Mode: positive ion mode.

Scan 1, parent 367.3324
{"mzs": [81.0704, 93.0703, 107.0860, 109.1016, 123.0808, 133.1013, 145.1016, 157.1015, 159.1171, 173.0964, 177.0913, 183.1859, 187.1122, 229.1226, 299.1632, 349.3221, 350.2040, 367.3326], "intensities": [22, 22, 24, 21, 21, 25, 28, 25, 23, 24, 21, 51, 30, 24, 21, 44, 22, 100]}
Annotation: Ion formula C22H43N2O2+; adduct and structure open. This scan alone may not settle the call. (p = 0.96). Eluted at 572 s.
Peak assignments: 367.3326 precursor | 349.3221 C22H41N2O+ loss of H2O | 187.1122 C13H15O+ loss of C9H28N2O | 183.1859 C11H23N2+ loss of C11H20O2 | 177.0913 C11H13O2+ loss of C11H30N2 | 173.0964 C12H13O+ loss of C10H30N2O | 159.1171 C12H15+ | 157.1015 C12H13+ | 145.1016 C11H13+ | 133.1013 C10H13+ | 123.0808 C8H11O+ | 109.1016 C8H13+ | 107.0860 C8H11+ | 93.0703 C7H9+ | 81.0704 C6H9+

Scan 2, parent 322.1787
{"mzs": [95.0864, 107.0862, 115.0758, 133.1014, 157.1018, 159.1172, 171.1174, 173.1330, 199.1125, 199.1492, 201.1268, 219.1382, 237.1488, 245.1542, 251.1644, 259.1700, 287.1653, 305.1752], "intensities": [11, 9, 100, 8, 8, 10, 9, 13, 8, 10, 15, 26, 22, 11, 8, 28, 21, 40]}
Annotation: Fragments with one fitting formula: 173.1330 C13H17+, 171.1174 C13H15+, 159.1172 C12H15+, 157.1018 C12H13+, 133.1014 C10H13+, 115.0758 C6H11O2+, 107.0862 C8H11+, 95.0864 C7H11+. No formula scored well. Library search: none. Eluted at 573 s.

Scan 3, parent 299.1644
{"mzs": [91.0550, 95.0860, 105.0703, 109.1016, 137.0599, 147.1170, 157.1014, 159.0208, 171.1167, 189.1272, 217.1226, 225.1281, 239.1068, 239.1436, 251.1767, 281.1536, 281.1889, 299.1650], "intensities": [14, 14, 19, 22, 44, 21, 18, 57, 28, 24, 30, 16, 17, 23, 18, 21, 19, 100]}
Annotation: Ion formula C19H23O3+; adduct and structure open. (p = 1.00). Eluted at 573 s.
Peak assignments: 299.1650 precursor | 239.1436 C17H19O+ loss of C2H4O2 | 239.1068 C16H15O2+ loss of C3H8O | 225.1281 C16H17O+ loss of C3H6O2 | 217.1226 C14H17O2+ loss of C5H6O | 189.1272 C13H17O+ loss of C6H6O2 | 171.1167 C13H15+ loss of C6H8O3 | 157.1014 C12H13+ loss of C7H10O3 | 147.1170 C11H15+ loss of C8H8O3 | 137.0599 C8H9O2+ loss of C11H14O | 109.1016 C8H13+ loss of C11H10O3 | 105.0703 C8H9+ loss of C11H14O3 | 95.0860 C7H11+ | 91.0550 C7H7+

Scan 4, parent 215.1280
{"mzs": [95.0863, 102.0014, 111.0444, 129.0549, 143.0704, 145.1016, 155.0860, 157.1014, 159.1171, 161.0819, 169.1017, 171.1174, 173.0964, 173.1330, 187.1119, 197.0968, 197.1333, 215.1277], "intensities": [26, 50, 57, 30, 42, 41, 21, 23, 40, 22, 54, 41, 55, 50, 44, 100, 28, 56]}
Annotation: Ion formula C11H19O4+; adduct and structure open. This scan alone may not settle the call. Eluted at 574 s.

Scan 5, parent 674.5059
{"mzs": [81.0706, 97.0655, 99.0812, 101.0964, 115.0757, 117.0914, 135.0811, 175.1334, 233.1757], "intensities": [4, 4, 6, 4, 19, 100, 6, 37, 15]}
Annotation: [M+NH4]+ of C33H68O12; best candidate, uncertain: PPG (11), CC(O)COC(C)COC(C)COC(C)COC(C)COC(C)COC(C)COC(C)COC(C)COC(C)COC(C)CO. Class: Organooxygen compounds. (p = 0.70). Eluted at 575 s.
Peak assignments: 233.1757 C12H25O4+ | 175.1334 C9H19O3+ | 135.0811 C9H11O+ | 117.0914 C6H13O2+ | 115.0757 C6H11O2+ | 101.0964 C6H13O+ | 99.0812 C6H11O+ | 97.0655 C6H9O+ | 81.0706 C6H9+
Ranked candidates for C33H68O12 [M+NH4]+: PPG (11), CC(O)COC(C)COC(C)COC(C)COC(C)COC(C)COC(C)COC(C)COC(C)COC(C)COC(C)CO 0.70 | not listed 0.30

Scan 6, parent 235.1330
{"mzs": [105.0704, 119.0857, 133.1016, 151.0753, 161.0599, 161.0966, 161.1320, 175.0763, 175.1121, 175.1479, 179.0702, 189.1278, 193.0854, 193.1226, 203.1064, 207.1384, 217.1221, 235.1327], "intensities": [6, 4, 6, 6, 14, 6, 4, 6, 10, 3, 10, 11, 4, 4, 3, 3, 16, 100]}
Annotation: C14H19O3+; most likely C14H18O3 as [M+H]+. No structure assigned. (p = 0.73). Eluted at 576 s.
Peak assignments: 235.1327 precursor | 207.1384 C13H19O2+ loss of CO | 193.1226 C12H17O2+ loss of C2H2O | 189.1278 C13H17O+ loss of CH2O2 | 179.0702 C10H11O3+ loss of C4H8 | 175.1121 C12H15O+ loss of C2H4O2 | 175.0763 C11H11O2+ loss of C3H8O | 161.0966 C11H13O+ loss of C3H6O2 | 161.0599 C10H9O2+ loss of C4H10O | 151.0753 C9H11O2+ loss of C5H8O | 133.1016 C10H13+ loss of C4H6O3 | 119.0857 C9H11+ loss of C5H8O3 | 105.0704 C8H9+ loss of C6H10O3

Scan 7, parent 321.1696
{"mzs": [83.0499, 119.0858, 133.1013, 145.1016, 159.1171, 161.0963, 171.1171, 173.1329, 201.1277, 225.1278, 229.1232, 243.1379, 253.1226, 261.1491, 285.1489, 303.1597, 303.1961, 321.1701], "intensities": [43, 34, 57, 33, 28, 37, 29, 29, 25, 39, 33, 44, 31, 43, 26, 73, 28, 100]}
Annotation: C18H25O5+; most likely C18H24O5 as [M+H]+. No structure assigned. (p = 0.86). Eluted at 577 s.
Peak assignments: 321.1701 precursor | 303.1597 C18H23O4+ loss of H2O | 285.1489 C18H21O3+ loss of 2 H2O | 261.1491 C16H21O3+ loss of C2H4O2 | 253.1226 C17H17O2+ loss of CH8O3 | 229.1232 C15H17O2+ loss of C3H8O3 | 225.1278 C16H17O+ loss of C2H8O4 | 201.1277 C14H17O+ loss of C4H8O4 | 173.1329 C13H17+ loss of C5H8O5 | 171.1171 C13H15+ loss of C5H10O5 | 161.0963 C11H13O+ loss of C7H12O4 | 159.1171 C12H15+ loss of C6H10O5 | 145.1016 C11H13+ loss of C7H12O5 | 133.1013 C10H13+ loss of C8H12O5 | 119.0858 C9H11+ | 83.0499 C5H7O+

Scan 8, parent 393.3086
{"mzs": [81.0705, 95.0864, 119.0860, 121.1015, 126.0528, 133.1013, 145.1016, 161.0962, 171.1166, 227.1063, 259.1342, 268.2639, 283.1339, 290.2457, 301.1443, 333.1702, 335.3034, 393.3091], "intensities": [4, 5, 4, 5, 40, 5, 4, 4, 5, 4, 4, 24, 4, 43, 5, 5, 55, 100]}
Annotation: Best ion formula, uncertain: C21H42N2NaO3+. Class: Carboxylic acids and derivatives. (p = 0.71). Eluted at 578 s.
Peak assignments: 393.3091 precursor | 290.2457 C17H33NNaO+ loss of C4H9NO2 | 268.2639 C17H34NO+ loss of C4H8NNaO2 | 171.1166 C13H15+ | 161.0962 C11H13O+ | 145.1016 C11H13+ | 133.1013 C10H13+ | 126.0528 C4H9NNaO2+ | 121.1015 C9H13+ | 119.0860 C9H11+ | 95.0864 C7H11+ | 81.0705 C6H9+

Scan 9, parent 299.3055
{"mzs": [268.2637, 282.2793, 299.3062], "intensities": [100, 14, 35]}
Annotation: [M+H]+ of C18H38N2O; a weak lead is N-[3-(methylamino)propyl]tetradecanamide, CCCCCCCCCCCCCC(=O)NCCCNC or something close to it. (p = 0.62). Eluted at 578 s.
Peak assignments: 299.3062 precursor | 268.2637 C17H34NO+ loss of CH5N
Ranked candidates for C18H38N2O [M+H]+: N-[3-(methylamino)propyl]tetradecanamide, CCCCCCCCCCCCCC(=O)NCCCNC 0.62 | not listed 0.38

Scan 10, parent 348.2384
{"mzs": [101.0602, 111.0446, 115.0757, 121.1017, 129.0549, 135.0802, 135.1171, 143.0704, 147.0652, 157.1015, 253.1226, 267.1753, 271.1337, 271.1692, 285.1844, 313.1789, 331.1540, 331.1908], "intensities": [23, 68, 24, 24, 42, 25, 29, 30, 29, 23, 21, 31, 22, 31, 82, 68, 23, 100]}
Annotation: C17H34NO6+; most likely C17H30O6 as [M+NH4]+. No structure assigned. Eluted at 582 s.

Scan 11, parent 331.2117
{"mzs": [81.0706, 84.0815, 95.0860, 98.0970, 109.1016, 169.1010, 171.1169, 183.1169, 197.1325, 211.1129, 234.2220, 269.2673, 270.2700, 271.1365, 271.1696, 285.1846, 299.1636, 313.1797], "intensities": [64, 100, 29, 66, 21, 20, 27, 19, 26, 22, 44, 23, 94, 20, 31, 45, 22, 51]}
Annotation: Fragments with one fitting formula: 109.1016 C8H13+, 98.0970 C6H12N+, 95.0860 C7H11+, 84.0815 C5H10N+, 81.0706 C6H9+. Commonly read as 84.0815 (lysine or pipecolate immonium), though other structures fit. No formula scored well. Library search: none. Eluted at 582 s.

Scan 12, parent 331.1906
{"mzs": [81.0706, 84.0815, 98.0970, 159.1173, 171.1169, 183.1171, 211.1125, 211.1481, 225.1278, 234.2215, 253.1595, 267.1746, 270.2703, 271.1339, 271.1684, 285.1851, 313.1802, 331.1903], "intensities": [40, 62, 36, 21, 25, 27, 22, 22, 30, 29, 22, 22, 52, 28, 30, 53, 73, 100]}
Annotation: Mass differences fit H2O to 313.1802, CH2O2 to 285.1851, CH2O2 + H2O to 267.1746. Fragments with one fitting formula: 159.1173 C12H15+, 98.0970 C6H12N+, 84.0815 C5H10N+, 81.0706 C6H9+. Commonly read as 84.0815 (lysine or pipecolate immonium), though other structures fit. No formula scored well. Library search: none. Eluted at 584 s.

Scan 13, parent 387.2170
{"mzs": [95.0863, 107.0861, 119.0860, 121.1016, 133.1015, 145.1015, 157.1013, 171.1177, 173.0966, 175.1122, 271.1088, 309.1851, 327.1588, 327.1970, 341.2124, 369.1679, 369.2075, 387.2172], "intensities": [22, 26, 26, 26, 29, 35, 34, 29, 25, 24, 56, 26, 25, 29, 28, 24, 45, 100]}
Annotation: Ion formula C23H31O5+; adduct and structure open. (p = 0.99). Eluted at 585 s.
Peak assignments: 387.2172 precursor | 369.2075 C23H29O4+ loss of H2O | 341.2124 C22H29O3+ loss of CH2O2 | 327.1970 C21H27O3+ loss of C2H4O2 | 175.1122 C12H15O+ | 173.0966 C12H13O+ | 171.1177 C13H15+ | 157.1013 C12H13+ | 145.1015 C11H13+ | 133.1015 C10H13+ | 121.1016 C9H13+ | 119.0860 C9H11+ | 107.0861 C8H11+ | 95.0863 C7H11+

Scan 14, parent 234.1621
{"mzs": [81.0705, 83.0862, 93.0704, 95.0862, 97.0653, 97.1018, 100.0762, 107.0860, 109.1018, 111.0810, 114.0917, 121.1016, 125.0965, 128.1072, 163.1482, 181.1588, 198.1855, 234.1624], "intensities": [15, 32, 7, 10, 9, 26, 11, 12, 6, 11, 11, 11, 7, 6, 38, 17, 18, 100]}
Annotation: Best ion formula, uncertain: C12H25ClNO+. (p = 0.79). Eluted at 588 s.
Peak assignments: 234.1624 precursor | 198.1855 C12H24NO+ loss of HCl | 128.1072 C7H14NO+ loss of C5H11Cl | 125.0965 C8H13O+ loss of C4H12ClN | 121.1016 C9H13+ loss of C3H12ClNO | 114.0917 C6H12NO+ loss of C6H13Cl | 111.0810 C7H11O+ loss of C5H14ClN | 109.1018 C8H13+ loss of C4H12ClNO | 107.0860 C8H11+ loss of C4H14ClNO | 100.0762 C5H10NO+ loss of C7H15Cl | 97.1018 C7H13+ loss of C5H12ClNO | 97.0653 C6H9O+ loss of C6H16ClN | 95.0862 C7H11+ loss of C5H14ClNO | 93.0704 C7H9+ loss of C5H16ClNO | 83.0862 C6H11+ loss of C6H14ClNO | 81.0705 C6H9+ loss of C6H16ClNO

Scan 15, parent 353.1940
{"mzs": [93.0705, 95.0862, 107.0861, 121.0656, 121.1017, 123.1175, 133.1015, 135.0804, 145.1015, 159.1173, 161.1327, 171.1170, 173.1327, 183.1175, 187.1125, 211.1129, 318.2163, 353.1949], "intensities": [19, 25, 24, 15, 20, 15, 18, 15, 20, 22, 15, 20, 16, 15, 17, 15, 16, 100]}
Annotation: Best ion formula, uncertain: C17H30NaO6+. Another ion of the same compound would help confirm this. (p = 0.90). Eluted at 588 s.
Peak assignments: 353.1949 precursor | 211.1129 C15H15O+ loss of C2H15NaO5 | 187.1125 C13H15O+ loss of C4H15NaO5 | 183.1175 C14H15+ loss of C3H15NaO6 | 173.1327 C13H17+ loss of C4H13NaO6 | 171.1170 C13H15+ loss of C4H15NaO6 | 161.1327 C12H17+ loss of C5H13NaO6 | 159.1173 C12H15+ loss of C5H15NaO6 | 145.1015 C11H13+ | 135.0804 C9H11O+ | 133.1015 C10H13+ | 123.1175 C9H15+ | 121.1017 C9H13+ | 121.0656 C8H9O+ | 107.0861 C8H11+ | 95.0862 C7H11+ | 93.0705 C7H9+

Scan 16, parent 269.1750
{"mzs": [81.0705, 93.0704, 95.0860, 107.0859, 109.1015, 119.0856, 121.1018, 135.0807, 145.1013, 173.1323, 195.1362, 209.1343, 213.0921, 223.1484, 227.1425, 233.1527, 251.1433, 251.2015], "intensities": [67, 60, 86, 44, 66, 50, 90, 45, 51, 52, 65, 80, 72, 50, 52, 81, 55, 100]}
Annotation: Ion formula C15H25O4+; adduct and structure open. (p = 0.97). Eluted at 589 s.
Peak assignments: 173.1323 C13H17+ loss of C2H8O4 | 145.1013 C11H13+ loss of C4H12O4 | 135.0807 C9H11O+ loss of C6H14O3 | 121.1018 C9H13+ loss of C6H12O4 | 119.0856 C9H11+ loss of C6H14O4 | 109.1015 C8H13+ loss of C7H12O4 | 107.0859 C8H11+ loss of C7H14O4 | 95.0860 C7H11+ loss of C8H14O4 | 93.0704 C7H9+ loss of C8H16O4 | 81.0705 C6H9+ loss of C9H16O4

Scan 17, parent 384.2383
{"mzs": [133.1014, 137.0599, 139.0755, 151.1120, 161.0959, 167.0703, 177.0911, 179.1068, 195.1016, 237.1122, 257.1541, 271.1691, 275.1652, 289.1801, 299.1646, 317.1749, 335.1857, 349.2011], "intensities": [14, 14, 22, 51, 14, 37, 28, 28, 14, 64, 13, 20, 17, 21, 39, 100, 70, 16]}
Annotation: C20H34NO6+; most likely C20H30O6 as [M+NH4]+. No structure assigned. (p = 1.00). Eluted at 589 s.
Peak assignments: 335.1857 C19H27O5+ loss of CH7NO | 299.1646 C19H23O3+ loss of CH11NO3 | 289.1801 C18H25O3+ loss of C2H9NO3 | 275.1652 C17H23O3+ loss of C3H11NO3 | 257.1541 C17H21O2+ loss of C3H13NO4 | 237.1122 C13H17O4+ loss of C7H17NO2 | 195.1016 C11H15O3+ loss of C9H19NO3 | 179.1068 C11H15O2+ | 177.0911 C11H13O2+ | 167.0703 C9H11O3+ | 161.0959 C11H13O+ | 151.1120 C10H15O+ | 139.0755 C8H11O2+ | 137.0599 C8H9O2+ | 133.1014 C10H13+

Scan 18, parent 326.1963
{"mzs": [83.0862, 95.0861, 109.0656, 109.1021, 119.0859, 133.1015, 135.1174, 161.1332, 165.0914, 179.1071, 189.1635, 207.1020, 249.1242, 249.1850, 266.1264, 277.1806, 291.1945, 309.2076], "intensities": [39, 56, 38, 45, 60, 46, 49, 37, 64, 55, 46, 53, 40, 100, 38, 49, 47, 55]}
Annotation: Best ion formula, uncertain: C17H28NO5+. (p = 0.81). Eluted at 590 s.
Peak assignments: 249.1850 C16H25O2+ loss of CH3NO3 | 207.1020 C12H15O3+ loss of C5H13NO2 | 179.1071 C11H15O2+ loss of C6H13NO3 | 165.0914 C10H13O2+ loss of C7H15NO3 | 161.1332 C12H17+ loss of C5H11NO5 | 135.1174 C10H15+ loss of C7H13NO5 | 133.1015 C10H13+ loss of C7H15NO5 | 119.0859 C9H11+ | 109.1021 C8H13+ | 109.0656 C7H9O+ | 95.0861 C7H11+ | 83.0862 C6H11+
Ranked candidates for C17H24O5 [M+NH4]+: CC(=O)OC1CCC2(C)C3C(=O)OCC3C(=O)CC2C1(C)C 0.13 | C=C1COC(=O)C12CC1(C)C(C)CCC(OC(C)=O)C1C2O 0.03 | not listed 0.84

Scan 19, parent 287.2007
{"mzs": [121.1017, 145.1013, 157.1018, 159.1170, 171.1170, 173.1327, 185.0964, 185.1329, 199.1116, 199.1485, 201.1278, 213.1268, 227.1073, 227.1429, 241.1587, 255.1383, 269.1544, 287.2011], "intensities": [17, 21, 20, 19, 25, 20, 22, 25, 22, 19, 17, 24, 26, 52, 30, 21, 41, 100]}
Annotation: Ion formula C19H27O2+; adduct and structure open. (p = 1.00). Eluted at 590 s.
Peak assignments: 287.2011 precursor | 241.1587 C17H21O+ loss of C2H6O | 201.1278 C14H17O+ loss of C5H10O | 199.1485 C15H19+ loss of C4H8O2 | 199.1116 C14H15O+ loss of C5H12O | 185.1329 C14H17+ loss of C5H10O2 | 185.0964 C13H13O+ loss of C6H14O | 173.1327 C13H17+ loss of C6H10O2 | 171.1170 C13H15+ loss of C6H12O2 | 159.1170 C12H15+ loss of C7H12O2 | 157.1018 C12H13+ loss of C7H14O2 | 145.1013 C11H13+ loss of C8H14O2 | 121.1017 C9H13+ loss of C10H14O2

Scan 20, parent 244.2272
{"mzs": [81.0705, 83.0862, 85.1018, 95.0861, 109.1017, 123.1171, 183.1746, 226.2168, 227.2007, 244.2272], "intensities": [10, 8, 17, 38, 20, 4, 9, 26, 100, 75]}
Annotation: [M+H]+ of C14H29NO2; a weak lead is N-lauroylethanolamine, CCCCCCCCCCCC(=O)NCCO or something close to it. Class: Organonitrogen compounds. (p = 0.52). Eluted at 590 s.
Peak assignments: 244.2272 precursor | 227.2007 C14H27O2+ loss of NH3 | 226.2168 C14H28NO+ loss of H2O | 183.1746 C12H23O+ loss of C2H7NO | 123.1171 C9H15+ loss of C5H15NO2 | 109.1017 C8H13+ loss of C6H17NO2 | 95.0861 C7H11+ loss of C7H19NO2 | 85.1018 C6H13+ loss of C8H17NO2 | 83.0862 C6H11+ loss of C8H19NO2 | 81.0705 C6H9+ loss of C8H21NO2
Ranked candidates for C14H29NO2 [M+H]+: N-lauroylethanolamine, CCCCCCCCCCCC(=O)NCCO 0.52 | N-(3-hydroxypropyl)undecanamide, CCCCCCCCCCC(=O)NCCCO 0.11 | 2-aminoethyl dodecanoate, CCCCCCCCCCCC(=O)OCCN 0.05 | not listed 0.32

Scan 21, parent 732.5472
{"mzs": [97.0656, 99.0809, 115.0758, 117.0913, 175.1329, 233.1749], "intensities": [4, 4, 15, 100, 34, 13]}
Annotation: [M+NH4]+ of C36H74O13, probably PPG (12), CC(O)COC(C)COC(C)COC(C)COC(C)COC(C)COC(C)COC(C)COC(C)COC(C)COC(C)COC(C)CO. Class: Organooxygen compounds. (p = 0.88). Eluted at 590 s.
Peak assignments: 233.1749 C12H25O4+ | 175.1329 C9H19O3+ | 117.0913 C6H13O2+ | 115.0758 C6H11O2+ | 99.0809 C6H11O+ | 97.0656 C6H9O+
Ranked candidates for C36H74O13 [M+NH4]+: PPG (12), CC(O)COC(C)COC(C)COC(C)COC(C)COC(C)COC(C)COC(C)COC(C)COC(C)COC(C)COC(C)CO 0.88 | not listed 0.12

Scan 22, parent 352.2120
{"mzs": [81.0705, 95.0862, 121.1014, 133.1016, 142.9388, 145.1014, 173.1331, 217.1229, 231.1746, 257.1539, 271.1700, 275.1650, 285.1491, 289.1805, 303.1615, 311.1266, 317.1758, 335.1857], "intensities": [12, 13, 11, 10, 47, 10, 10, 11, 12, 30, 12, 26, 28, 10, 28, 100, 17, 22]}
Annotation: C19H30NO5+; most likely C19H26O5 as [M+NH4]+. No structure assigned. (p = 0.92). Eluted at 591 s.
Peak assignments: 335.1857 C19H27O5+ loss of NH3 | 317.1758 C19H25O4+ loss of H2O + NH3 | 289.1805 C18H25O3+ loss of CH5NO2 | 285.1491 C18H21O3+ loss of CH9NO2 | 275.1650 C17H23O3+ loss of C2H7NO2 | 271.1700 C18H23O2+ loss of CH7NO3 | 257.1539 C17H21O2+ loss of C2H9NO3 | 231.1746 C16H23O+ loss of C3H7NO4 | 217.1229 C14H17O2+ loss of C5H13NO3 | 173.1331 C13H17+ loss of C6H13NO5 | 145.1014 C11H13+ | 133.1016 C10H13+ | 121.1014 C9H13+ | 95.0862 C7H11+ | 81.0705 C6H9+

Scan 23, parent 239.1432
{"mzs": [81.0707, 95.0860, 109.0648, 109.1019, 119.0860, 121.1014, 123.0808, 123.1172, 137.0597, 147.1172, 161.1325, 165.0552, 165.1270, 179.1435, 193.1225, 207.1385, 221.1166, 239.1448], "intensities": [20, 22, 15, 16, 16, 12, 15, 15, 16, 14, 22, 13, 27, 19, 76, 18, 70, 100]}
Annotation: Best ion formula, uncertain: C17H19O+. This scan alone may not settle the call. Eluted at 593 s.

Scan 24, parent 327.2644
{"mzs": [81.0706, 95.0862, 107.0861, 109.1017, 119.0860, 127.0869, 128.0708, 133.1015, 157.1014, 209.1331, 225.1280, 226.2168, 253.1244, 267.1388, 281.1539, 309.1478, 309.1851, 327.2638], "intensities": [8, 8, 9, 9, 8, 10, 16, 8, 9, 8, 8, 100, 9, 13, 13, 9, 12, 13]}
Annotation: Best ion formula, uncertain: C18H35N2O3+. (p = 0.72). Eluted at 594 s.
Peak assignments: 327.2638 precursor | 226.2168 C14H28NO+ loss of C4H7NO2 | 157.1014 C12H13+ loss of C6H22N2O3 | 133.1015 C10H13+ loss of C8H22N2O3 | 128.0708 C6H10NO2+ loss of C12H25NO | 127.0869 C6H11N2O+ | 119.0860 C9H11+ | 109.1017 C8H13+ | 107.0861 C8H11+ | 95.0862 C7H11+ | 81.0706 C6H9+

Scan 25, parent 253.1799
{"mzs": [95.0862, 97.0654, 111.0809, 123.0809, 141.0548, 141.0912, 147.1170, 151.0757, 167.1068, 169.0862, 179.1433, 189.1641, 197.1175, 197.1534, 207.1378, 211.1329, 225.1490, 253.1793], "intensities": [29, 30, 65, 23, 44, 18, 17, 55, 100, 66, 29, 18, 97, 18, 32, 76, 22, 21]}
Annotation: C15H25O3+; most likely C15H24O3 as [M+H]+. No structure assigned. (p = 0.73). Eluted at 595 s.
Peak assignments: 253.1793 precursor | 225.1490 C13H21O3+ loss of C2H4 | 211.1329 C12H19O3+ loss of C3H6 | 197.1175 C11H17O3+ loss of C4H8 | 189.1641 C14H21+ loss of CH2O2 + H2O | 179.1433 C12H19O+ loss of C3H6O2 | 169.0862 C9H13O3+ loss of C6H12 | 167.1068 C10H15O2+ loss of C5H10O | 151.0757 C9H11O2+ loss of C6H14O | 147.1170 C11H15+ loss of C4H10O3 | 141.0912 C8H13O2+ loss of C7H12O | 141.0548 C7H9O3+ loss of C8H16 | 123.0809 C8H11O+ loss of C7H14O2 | 111.0809 C7H11O+ loss of C8H14O2 | 97.0654 C6H9O+ loss of C9H16O2 | 95.0862 C7H11+ loss of C8H14O3

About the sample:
Source given for the study: environmental samples
Acquired on: Q Exactive
Study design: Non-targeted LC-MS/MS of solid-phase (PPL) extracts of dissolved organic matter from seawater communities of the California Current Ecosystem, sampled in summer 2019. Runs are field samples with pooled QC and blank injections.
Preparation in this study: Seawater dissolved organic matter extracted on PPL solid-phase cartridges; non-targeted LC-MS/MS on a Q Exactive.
Extract: PPL solid-phase extraction
Setting: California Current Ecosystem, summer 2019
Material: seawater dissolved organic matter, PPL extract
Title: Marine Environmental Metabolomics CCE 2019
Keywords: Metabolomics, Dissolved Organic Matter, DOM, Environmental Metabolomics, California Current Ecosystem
